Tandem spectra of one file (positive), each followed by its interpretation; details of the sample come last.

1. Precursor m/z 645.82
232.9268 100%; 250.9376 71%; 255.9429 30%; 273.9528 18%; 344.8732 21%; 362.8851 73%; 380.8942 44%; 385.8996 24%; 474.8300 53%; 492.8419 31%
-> Likely inorganic or metal-containing ion. (p = 0.80). RT 21.6 min.

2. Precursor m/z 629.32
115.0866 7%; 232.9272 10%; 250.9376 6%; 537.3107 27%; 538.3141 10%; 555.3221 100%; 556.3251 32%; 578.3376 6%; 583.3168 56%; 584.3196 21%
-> Small ions: 115.0866 C5H11N2O+. No formula scored well. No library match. RT 21.5 min.

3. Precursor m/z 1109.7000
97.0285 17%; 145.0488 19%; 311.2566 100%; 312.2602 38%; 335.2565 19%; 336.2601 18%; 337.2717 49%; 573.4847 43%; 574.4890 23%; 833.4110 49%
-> Small ions: 97.0285 C5H5O2+. No formula scored well. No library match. RT 21.4 min.

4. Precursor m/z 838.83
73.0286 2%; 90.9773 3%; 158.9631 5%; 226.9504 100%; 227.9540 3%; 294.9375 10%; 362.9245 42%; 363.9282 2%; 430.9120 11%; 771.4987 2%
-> Likely salt cluster ion: C9H8O17F12P2Na7+. (p = 0.76). RT 21.3 min.

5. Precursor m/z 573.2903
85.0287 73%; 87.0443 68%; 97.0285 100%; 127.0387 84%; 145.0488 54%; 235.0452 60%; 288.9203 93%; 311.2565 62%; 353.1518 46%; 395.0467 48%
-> Small ions: 97.0285 C5H5O2+, 87.0443 C4H7O2+, 85.0287 C4H5O2+. No formula scored well. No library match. RT 21.5 min.

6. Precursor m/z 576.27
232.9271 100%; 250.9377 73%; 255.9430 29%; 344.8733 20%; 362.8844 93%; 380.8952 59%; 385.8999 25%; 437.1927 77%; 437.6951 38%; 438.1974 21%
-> No formula scored well. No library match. RT 21.5 min.

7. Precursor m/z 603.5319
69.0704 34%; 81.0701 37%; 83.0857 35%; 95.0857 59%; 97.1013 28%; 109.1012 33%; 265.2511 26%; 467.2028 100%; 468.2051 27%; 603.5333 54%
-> Small ions: 109.1012 C8H13+, 97.1013 C7H13+, 95.0857 C7H11+, 83.0857 C6H11+, 81.0701 C6H9+, 69.0704 C5H9+. No formula scored well. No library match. RT 21.4 min.

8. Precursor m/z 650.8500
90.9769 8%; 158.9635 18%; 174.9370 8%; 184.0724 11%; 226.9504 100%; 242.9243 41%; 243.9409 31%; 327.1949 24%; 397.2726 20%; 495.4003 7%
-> Likely inorganic or metal-containing ion. (p = 0.80). RT 21.3 min.

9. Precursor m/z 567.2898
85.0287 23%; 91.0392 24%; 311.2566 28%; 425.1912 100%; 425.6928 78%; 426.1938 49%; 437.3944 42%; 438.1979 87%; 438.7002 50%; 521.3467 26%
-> Small ions: 91.0392 C3H7O3+, 85.0287 C4H5O2+. No formula scored well. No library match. RT 21.5 min.

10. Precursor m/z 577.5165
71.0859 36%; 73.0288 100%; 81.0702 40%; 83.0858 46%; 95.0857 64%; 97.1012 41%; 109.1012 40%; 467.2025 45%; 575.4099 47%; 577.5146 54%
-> Small ions: 109.1012 C8H13+, 97.1012 C7H13+, 95.0857 C7H11+, 83.0858 C6H11+, 81.0702 C6H9+, 73.0288 C3H5O2+, 71.0859 C5H11+. No formula scored well. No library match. RT 21.4 min.

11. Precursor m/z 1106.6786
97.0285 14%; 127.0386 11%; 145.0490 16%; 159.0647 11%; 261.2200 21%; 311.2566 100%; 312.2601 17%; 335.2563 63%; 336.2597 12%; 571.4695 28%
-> Small ions: 97.0285 C5H5O2+. No formula scored well. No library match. RT 21.4 min.

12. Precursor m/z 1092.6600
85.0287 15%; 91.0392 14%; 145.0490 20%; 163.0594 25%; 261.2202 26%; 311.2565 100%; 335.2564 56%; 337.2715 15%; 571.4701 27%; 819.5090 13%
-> Small ions: 91.0392 C3H7O3+, 85.0287 C4H5O2+. No formula scored well. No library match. RT 21.2 min.

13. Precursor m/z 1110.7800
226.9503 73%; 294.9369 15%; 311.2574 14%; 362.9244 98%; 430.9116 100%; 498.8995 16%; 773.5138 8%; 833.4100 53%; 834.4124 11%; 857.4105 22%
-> Likely salt cluster ion: C16H12O28F6Na15+. A better scan would help confirm this. (p = 0.87). RT 21.2 min.

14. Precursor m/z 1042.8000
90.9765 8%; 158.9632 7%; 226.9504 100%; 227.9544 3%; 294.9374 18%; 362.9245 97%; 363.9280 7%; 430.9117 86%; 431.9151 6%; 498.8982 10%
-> Likely salt cluster ion: C15H13O28F3Na15+. (p = 0.95). RT 21.2 min.

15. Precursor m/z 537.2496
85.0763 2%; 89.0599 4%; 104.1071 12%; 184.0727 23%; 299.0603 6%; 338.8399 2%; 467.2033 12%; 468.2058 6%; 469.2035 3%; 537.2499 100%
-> Small ions: 104.1071 C5H14NO+, 89.0599 C4H9O2+, 85.0763 C4H9N2+. No formula scored well. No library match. RT 21.4 min.

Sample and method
Organism: Nostoc punctiforme
MS platform: Q Exactive
Preparation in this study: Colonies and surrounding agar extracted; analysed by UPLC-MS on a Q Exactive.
Extract: agar surrounding colonies
Strain: ATCC 29133 (PCC 73102)
Genotype: pks2 knockout
Data set: Nostoc punctiforme ATCC 29133
